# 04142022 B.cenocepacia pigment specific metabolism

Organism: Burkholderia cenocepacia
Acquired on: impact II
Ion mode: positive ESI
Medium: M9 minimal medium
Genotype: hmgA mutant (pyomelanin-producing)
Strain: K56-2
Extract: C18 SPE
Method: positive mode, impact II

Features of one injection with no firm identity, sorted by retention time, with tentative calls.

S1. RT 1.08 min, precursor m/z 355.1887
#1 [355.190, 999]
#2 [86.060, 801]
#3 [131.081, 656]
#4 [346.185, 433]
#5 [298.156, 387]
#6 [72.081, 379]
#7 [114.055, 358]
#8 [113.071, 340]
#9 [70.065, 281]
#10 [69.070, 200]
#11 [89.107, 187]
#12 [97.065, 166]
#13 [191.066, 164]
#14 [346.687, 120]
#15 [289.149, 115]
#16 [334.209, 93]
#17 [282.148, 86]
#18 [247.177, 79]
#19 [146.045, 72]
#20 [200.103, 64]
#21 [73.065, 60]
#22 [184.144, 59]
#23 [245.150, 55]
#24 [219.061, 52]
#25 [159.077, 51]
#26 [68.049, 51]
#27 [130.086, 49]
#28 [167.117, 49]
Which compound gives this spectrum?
By mass alone: 167.117 C9H15N2O+, 146.045 C5H8NO4+, 131.081 C5H11N2O2+, 130.086 C6H12NO2+, 114.055 C5H8NO2+, 113.071 C5H9N2O+, 97.065 C6H9O+, 89.107 C4H13N2+, 86.060 C4H8NO+, 73.065 C4H9O+, 72.081 C4H10N+, 70.065 C4H8N+, 69.070 C5H9+, 68.049 C4H6N+. Often a marker: 70.065 (proline immonium); isomers are possible.

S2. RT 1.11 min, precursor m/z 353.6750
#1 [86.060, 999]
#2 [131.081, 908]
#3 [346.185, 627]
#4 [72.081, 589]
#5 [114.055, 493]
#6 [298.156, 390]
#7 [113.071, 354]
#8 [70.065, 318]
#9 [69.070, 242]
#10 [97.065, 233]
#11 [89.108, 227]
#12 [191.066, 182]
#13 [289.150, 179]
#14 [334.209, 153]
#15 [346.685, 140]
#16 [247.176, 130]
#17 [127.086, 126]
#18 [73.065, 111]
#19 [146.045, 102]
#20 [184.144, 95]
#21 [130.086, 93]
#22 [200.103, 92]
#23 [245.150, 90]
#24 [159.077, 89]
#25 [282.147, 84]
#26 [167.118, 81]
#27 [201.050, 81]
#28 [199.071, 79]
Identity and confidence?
By mass alone: 146.045 C5H8NO4+, 131.081 C5H11N2O2+, 127.086 C6H11N2O+, 114.055 C5H8NO2+, 113.071 C5H9N2O+, 97.065 C6H9O+, 89.108 C4H13N2+, 86.060 C4H8NO+, 73.065 C4H9O+, 72.081 C4H10N+, 70.065 C4H8N+, 69.070 C5H9+. Often a marker: 70.065 (proline immonium); isomers are possible.

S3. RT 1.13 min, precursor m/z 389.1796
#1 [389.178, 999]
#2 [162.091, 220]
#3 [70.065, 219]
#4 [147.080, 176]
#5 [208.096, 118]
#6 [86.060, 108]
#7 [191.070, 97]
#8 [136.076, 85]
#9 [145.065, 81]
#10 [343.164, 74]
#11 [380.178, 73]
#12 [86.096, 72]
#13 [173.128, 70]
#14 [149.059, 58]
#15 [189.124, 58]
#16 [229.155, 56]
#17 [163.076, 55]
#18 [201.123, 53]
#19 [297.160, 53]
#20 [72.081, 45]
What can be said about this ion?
By mass alone: 136.076 C8H10NO+, 86.096 C5H12N+, 86.060 C4H8NO+, 72.081 C4H10N+, 70.065 C4H8N+. Often a marker: 136.076 (tyrosine immonium), 86.096 (leucine or isoleucine immonium), 70.065 (proline immonium); isomers are possible.
